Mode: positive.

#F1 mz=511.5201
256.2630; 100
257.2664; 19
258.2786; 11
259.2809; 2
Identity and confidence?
Tentative composition C32H67N2O2+. Another ion of the same compound would help confirm this. (p = 0.53). RT 8.4 min.
Peaks: m/z 258.2786 C16H36NO+ | m/z 256.2630 C16H34NO+

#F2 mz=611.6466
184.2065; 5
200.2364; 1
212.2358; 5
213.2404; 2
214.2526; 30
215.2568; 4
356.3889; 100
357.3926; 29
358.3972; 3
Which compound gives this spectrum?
Tentative formulas, best first: C39H83N2O2+, score 0.16. RT 8.4 min.

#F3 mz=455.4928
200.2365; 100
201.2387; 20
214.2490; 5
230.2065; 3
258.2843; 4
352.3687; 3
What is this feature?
Tentative formulas, best first: C29H63N2O+, score 0.41. RT 8.5 min.

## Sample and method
Source given for the study: food metagenome
Acquired on: maXis
Run details: method: C18 RP-UHPLC, positive mode, maXis Impact; extract: ethanol
Project: GFOP - Food - Plate8 normalLQ
